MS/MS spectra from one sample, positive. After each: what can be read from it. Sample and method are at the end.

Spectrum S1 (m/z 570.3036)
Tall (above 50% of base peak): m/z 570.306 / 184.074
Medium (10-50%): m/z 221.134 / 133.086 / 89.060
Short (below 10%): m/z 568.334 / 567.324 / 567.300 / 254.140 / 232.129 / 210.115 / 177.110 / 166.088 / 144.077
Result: Small ions: 144.077 C5H10N3O2+, 133.086 C6H13O3+, 89.060 C4H9O2+. Often a marker: 133.086 (polyethylene glycol unit); isomers are possible. Retention time: 205 s.

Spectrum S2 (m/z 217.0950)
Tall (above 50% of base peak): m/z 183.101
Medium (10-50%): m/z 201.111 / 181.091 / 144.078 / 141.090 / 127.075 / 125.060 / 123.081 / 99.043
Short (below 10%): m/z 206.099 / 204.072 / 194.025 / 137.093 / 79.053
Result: Small ions: 125.060 C7H9O2+, 123.081 C8H11O+. Retention time: 83 s.

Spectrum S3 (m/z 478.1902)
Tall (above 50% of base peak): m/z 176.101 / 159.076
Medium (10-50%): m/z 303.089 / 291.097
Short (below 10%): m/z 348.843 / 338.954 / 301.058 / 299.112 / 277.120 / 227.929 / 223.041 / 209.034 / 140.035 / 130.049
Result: Small ions: 159.076 C6H11N2O3+, 130.049 C5H8NO3+. Retention time: 75 s.

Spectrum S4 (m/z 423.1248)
Tall (above 50% of base peak): m/z 223.093 [C10H16NaO4+]
Medium (10-50%): m/z 291.079 / 225.111 [C12H17O4+]
Short (below 10%): m/z 292.092 / 224.095 / 221.078 [C10H14NaO4+] / 139.040 [C7H7O3+] / 123.041 [C5H8NaO2+]
Result: Tentative composition C18H24NaO10+. This scan alone may not settle the call. Retention time: 85 s.

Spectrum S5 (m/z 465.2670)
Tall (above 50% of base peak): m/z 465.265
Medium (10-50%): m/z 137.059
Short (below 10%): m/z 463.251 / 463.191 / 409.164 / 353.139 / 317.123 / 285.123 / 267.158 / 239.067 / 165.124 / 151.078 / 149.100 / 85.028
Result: Small ions: 85.028 C4H5O2+. Retention time: 169 s.

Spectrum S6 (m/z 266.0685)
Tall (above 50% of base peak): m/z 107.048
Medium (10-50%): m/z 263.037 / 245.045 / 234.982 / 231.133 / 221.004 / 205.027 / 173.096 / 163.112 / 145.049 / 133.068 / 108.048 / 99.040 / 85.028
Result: Small ions: 145.049 C6H9O4+, 85.028 C4H5O2+. Retention time: 184 s.

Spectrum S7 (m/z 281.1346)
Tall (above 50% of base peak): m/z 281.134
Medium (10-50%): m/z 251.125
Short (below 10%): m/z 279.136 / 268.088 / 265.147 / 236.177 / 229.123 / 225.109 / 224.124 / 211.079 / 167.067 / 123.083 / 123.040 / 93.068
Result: Precursor loses CH2O to 251.125. Retention time: 154 s.

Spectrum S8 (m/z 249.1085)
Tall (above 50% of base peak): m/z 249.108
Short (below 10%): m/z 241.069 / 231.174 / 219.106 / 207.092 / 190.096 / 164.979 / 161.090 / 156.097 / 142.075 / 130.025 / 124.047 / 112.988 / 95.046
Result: Tentative composition C12H18NaO4+. This scan alone may not settle the call. Retention time: 209 s.

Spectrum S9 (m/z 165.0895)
Tall (above 50% of base peak): m/z 123.079 [C6H12NaO+ (loss of C2H2O)]
Medium (10-50%): m/z 165.089 [C8H14NaO2+ precursor] / 162.006 / 153.058 / 147.050 / 137.093 [C7H14NaO+ (loss of CO)] / 109.100
Short (below 10%): m/z 147.077 [C8H12NaO+ (loss of H2O)] / 138.062 / 136.954 / 125.985 / 125.094 / 121.110 / 93.071
Result: Tentative composition C8H14NaO2+. This scan alone may not settle the call. Retention time: 76 s.

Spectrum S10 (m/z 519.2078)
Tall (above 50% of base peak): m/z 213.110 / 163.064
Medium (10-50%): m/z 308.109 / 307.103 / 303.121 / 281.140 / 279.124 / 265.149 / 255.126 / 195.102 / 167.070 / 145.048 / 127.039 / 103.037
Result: The ion is C23H35O13+. This scan alone may not settle the call. Some main peaks are unassigned, so the spectrum may be mixed. Retention time: 145 s.

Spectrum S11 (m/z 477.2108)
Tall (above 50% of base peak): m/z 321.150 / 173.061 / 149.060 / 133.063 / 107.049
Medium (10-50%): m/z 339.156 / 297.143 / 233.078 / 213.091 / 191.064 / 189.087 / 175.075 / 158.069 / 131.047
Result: The ion is C25H33O9+. This scan alone may not settle the call. Some main peaks are unassigned, so the spectrum may be mixed. Retention time: 184 s.

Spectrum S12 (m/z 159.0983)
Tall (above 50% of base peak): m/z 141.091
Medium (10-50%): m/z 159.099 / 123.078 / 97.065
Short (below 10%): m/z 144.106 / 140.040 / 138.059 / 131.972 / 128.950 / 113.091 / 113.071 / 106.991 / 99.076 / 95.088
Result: Precursor loses 2 H2O to 123.078. Retention time: 58 s.

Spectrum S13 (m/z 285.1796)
Tall (above 50% of base peak): m/z 285.180 [C14H25N2O4+ precursor] / 267.170 [C14H23N2O3+ (loss of H2O)]
Medium (10-50%): m/z 268.170 / 156.011 / 123.042 / 112.083
Short (below 10%): m/z 283.147 / 251.127 / 238.186 / 206.154 [C13H20NO+ (loss of CH5NO3)] / 185.097 / 172.130 / 108.044 [C6H6NO+] / 97.064 [C6H9O+]
Result: Tentative composition C14H25N2O4+. This scan alone may not settle the call. Retention time: 160 s.

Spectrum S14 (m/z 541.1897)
Tall (above 50% of base peak): m/z 541.191 [C23H34NaO13+ precursor]
Medium (10-50%): m/z 539.176 / 297.163 [C23H21+] / 297.129 / 295.148 [C23H19+] / 283.151 [C13H24NaO5+] / 281.140 / 267.155 / 151.040 [C8H7O3+]
Short (below 10%): m/z 479.188 [C22H32NaO10+ (loss of CH2O3)] / 296.143 / 271.111 [C20H15O+] / 234.086 [C11H15NaO4+•] / 181.048 [C7H10NaO4+]
Result: Tentative composition C23H34NaO13+. This scan alone may not settle the call. Retention time: 145 s.

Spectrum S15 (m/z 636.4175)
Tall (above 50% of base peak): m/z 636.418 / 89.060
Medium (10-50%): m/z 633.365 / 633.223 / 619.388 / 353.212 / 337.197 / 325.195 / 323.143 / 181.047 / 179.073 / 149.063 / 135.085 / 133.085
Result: Tentative composition C28H62NO14+. This scan alone may not settle the call. Retention time: 188 s.

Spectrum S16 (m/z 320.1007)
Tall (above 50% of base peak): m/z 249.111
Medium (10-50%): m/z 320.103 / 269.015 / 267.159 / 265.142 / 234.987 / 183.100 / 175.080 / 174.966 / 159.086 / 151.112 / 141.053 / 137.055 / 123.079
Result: Unassigned. Retention time: 153 s.

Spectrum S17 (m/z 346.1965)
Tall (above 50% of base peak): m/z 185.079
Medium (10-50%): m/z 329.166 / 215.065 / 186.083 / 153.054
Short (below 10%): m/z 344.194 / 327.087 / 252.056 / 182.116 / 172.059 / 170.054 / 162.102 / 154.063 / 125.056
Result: Candidate ion formulas, none certain: C15H28N3O6+, score 0.61. Top candidate: [M+H]+ of C15H27N3O6. Assuming C15H28N3O6+: peaks explained: 172.059 C7H10NO4+, 162.102 C9H12N3+, 153.054 C8H9O3+, 125.056 C2H9N2O4+. Retention time: 104 s.

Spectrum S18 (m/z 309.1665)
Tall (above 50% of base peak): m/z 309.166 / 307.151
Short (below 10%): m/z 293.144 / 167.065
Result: Tentative composition C15H26NaO5+. This scan alone may not settle the call. Retention time: 174 s.

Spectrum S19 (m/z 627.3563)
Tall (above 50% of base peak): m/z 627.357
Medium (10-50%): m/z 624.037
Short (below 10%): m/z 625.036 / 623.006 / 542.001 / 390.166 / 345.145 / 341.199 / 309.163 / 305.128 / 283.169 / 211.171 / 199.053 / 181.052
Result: Tentative composition C27H56NaO14+. This ion alone may not settle the call. Retention time: 177 s.

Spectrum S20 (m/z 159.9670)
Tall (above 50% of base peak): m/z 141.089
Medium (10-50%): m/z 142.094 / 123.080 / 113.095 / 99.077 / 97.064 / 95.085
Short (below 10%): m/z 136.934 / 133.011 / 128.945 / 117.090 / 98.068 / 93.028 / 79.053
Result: No annotation. Retention time: 65 s.

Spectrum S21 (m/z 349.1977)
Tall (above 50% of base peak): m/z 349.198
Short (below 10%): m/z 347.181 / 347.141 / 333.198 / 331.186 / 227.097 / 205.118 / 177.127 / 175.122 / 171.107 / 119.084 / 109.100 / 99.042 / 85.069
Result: Precursor loses H2O to 331.186. Retention time: 205 s.

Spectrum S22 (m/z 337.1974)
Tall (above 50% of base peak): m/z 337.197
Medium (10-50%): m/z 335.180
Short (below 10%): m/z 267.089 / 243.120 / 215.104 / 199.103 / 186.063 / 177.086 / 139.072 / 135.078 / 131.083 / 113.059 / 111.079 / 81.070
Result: Small ions: 81.070 C6H9+. Retention time: 189 s.

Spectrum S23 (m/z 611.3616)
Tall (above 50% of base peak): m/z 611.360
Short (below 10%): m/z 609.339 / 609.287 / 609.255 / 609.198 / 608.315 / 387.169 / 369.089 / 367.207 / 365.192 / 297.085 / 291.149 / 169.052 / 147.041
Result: Tentative composition C27H56NaO13+. This ion alone may not settle the call. Retention time: 194 s.

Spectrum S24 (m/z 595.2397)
Tall (above 50% of base peak): m/z 265.142 [C15H21O4+] / 151.039 [C8H7O3+]
Medium (10-50%): m/z 593.303 / 367.201 / 313.092 [C14H17O8+] / 295.080 [C14H15O7+] / 266.148 / 193.083 / 169.049 [C8H9O4+]
Short (below 10%): m/z 351.175 [C26H23O+] / 331.153 [C19H23O5+] / 152.052 / 119.086 [C9H11+] / 86.096
Result: Ion C29H39O13+, likely [M+H]+ of C29H38O13; structure open. Retention time: 193 s.
Candidates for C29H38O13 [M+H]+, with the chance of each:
- COc1cc(C(=O)OCC2OC(OC3CC4(C)COC(C)(C3)C4(O)C=CC(C)=CC(=O)O)C(O)C(O)C2O)ccc1O: 0.31
- none of these: 0.69

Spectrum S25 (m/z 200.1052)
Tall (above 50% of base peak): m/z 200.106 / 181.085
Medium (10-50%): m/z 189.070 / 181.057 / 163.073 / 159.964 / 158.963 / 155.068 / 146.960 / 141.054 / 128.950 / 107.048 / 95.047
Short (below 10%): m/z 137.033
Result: Unknown. Retention time: 63 s.

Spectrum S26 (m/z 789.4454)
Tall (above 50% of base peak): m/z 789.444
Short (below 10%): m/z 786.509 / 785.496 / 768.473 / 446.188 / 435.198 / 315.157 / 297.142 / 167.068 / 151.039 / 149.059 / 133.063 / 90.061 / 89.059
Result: Tentative composition C34H70NaO18+. This ion alone may not settle the call. Retention time: 183 s.

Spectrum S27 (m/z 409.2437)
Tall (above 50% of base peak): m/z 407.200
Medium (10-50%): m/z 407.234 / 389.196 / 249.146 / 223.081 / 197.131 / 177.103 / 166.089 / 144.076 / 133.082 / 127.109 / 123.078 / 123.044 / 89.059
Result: Tentative composition C19H37O9+. This scan alone may not settle the call. Some main peaks are unassigned, so the spectrum may be mixed. Retention time: 201 s.

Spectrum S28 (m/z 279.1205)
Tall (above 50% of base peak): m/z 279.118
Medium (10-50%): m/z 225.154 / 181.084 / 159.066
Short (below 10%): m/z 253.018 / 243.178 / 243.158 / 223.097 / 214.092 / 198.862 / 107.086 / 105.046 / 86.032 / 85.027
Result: Tentative composition C13H20NaO5+. This ion alone may not settle the call. Retention time: 131 s.

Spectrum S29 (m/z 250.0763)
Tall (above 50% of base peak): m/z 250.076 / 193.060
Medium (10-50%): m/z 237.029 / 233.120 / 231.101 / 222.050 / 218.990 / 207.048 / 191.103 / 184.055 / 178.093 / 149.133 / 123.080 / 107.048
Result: No confident match or formula. Retention time: 141 s.
